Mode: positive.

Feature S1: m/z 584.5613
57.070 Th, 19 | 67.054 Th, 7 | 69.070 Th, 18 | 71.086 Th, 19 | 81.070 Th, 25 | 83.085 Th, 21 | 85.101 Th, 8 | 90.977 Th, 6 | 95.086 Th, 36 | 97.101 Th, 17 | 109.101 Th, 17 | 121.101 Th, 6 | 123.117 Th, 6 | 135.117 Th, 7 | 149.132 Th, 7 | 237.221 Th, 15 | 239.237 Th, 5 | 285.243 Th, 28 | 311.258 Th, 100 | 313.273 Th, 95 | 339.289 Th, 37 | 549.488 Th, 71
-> Best ion formula, uncertain: C36H74NO4+. tR 9.2 min.
Fragment ions: 57.070: C4H9+; 67.054: C5H7+; 69.070: C5H9+; 71.086: C5H11+; 81.070: C6H9+; 83.085: C6H11+; 85.101: C6H13+; 95.086: C7H11+; 97.101: C7H13+; 109.101: C8H13+; 121.101: C9H13+; 123.117: C9H15+; 135.117: C10H15+; 149.132: C11H17+; 237.221: C16H29O+; 239.237: C16H31O+; 285.243: C17H33O3+; 311.258: C19H35O3+; 313.273: C19H37O3+

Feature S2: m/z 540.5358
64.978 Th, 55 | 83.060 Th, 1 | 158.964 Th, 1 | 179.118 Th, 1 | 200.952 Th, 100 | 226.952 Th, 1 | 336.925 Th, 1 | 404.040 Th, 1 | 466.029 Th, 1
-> Likely inorganic or metal-containing ion. (p = 0.80). tR 8.8 min.

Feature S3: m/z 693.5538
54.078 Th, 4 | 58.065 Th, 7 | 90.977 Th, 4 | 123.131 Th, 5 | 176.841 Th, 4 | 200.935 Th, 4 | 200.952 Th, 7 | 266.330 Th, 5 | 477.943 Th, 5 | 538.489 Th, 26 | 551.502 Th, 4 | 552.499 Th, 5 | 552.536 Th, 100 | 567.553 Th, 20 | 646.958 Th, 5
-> Probably PE-Cer 35:0;O3, C37H77N2O7P, as [M+H]+. (p = 0.89). tR 8.7 min.
Fragment ions: 58.065: C3H8N+; 551.502: C35H67O4+ (loss of C2H11N2O3P); 552.499: C34H66NO4+ (loss of C3H12NO3P); 552.536: C35H70NO3+ (loss of C2H8NO4P)

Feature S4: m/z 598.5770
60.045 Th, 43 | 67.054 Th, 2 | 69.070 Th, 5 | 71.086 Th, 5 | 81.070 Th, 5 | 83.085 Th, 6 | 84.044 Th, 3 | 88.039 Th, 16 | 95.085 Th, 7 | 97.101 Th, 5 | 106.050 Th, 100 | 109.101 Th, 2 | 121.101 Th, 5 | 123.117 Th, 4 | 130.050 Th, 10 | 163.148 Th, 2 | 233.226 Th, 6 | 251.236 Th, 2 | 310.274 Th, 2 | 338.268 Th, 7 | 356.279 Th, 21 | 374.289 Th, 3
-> Candidate ion formulas, none certain: C37H76NO4+ 0.79. If C37H76NO4+: fragments: 233.226 C17H29+, 123.117 C9H15+, 121.101 C9H13+, 97.101 C7H13+, 95.085 C7H11+, 83.085 C6H11+, 81.070 C6H9+, 71.086 C5H11+, 69.070 C5H9+. tR 8.6 min.

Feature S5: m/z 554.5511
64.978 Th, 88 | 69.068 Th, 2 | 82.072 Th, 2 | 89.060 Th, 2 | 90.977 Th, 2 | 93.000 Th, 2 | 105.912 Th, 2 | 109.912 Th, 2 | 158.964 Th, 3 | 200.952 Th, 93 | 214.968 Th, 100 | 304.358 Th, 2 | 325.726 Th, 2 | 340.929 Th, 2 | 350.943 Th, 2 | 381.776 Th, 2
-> Likely inorganic or metal-containing ion. (p = 0.80). tR 9.3 min.

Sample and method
Organism listed for the study: Bacteroidetes
Instrument: Q Exactive
Preparation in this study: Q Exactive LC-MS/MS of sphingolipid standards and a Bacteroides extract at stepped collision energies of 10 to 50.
This injection: genotype: wild type; method: MS/MS collision energy 30
Dataset: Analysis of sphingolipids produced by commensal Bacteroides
